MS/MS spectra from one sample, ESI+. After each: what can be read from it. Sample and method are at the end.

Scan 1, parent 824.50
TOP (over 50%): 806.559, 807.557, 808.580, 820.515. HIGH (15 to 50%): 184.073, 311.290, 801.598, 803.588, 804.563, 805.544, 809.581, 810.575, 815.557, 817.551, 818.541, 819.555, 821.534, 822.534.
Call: Reads as siloxane background ion. A better scan would help confirm this. tR 22.6 min.

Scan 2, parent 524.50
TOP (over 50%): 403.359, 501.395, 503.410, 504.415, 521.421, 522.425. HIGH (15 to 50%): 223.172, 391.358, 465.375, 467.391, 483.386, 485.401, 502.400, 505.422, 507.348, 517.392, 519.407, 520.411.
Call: Reads as siloxane background ion. A better scan would help confirm this. tR 22.6 min.

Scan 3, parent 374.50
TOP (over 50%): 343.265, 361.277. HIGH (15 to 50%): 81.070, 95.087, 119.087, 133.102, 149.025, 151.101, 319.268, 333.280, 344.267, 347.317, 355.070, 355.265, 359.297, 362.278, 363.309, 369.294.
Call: Reads as siloxane background ion. A better scan would help confirm this. tR 22.6 min.

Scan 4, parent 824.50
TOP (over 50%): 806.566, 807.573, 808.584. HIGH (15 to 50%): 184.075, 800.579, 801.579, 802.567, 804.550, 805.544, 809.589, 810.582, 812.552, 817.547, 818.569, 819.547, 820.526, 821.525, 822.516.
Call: Reads as siloxane background ion. A better scan would help confirm this. tR 22.6 min.

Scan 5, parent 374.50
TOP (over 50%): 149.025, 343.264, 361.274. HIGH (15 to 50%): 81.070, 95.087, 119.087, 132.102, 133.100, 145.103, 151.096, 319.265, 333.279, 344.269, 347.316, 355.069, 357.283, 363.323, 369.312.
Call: Reads as siloxane background ion. A better scan would help confirm this. tR 22.6 min.

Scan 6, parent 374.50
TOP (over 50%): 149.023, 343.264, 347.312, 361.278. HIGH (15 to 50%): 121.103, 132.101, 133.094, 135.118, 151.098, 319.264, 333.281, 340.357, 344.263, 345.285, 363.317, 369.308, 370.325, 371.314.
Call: Reads as siloxane background ion. A better scan would help confirm this. tR 22.6 min.

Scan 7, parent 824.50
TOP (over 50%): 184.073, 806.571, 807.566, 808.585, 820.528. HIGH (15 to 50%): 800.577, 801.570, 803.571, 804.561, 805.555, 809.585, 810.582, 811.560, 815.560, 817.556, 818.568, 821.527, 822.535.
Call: Reads as siloxane background ion. A better scan would help confirm this. tR 22.6 min.

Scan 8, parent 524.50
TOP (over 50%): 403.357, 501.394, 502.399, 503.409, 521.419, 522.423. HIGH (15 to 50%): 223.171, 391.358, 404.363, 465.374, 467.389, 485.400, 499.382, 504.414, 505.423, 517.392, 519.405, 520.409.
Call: Reads as siloxane background ion. A better scan would help confirm this. tR 22.6 min.

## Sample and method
Source: Homo sapiens
Acquired on: TripleTOF 5600+
Study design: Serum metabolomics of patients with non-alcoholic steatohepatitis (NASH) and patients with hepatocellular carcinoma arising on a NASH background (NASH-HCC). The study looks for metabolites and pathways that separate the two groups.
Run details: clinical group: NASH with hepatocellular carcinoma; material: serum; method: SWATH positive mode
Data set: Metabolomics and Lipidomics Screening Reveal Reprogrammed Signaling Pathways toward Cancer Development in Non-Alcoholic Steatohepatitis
Keywords: NASH, HCC, Cancer, Metabolomics
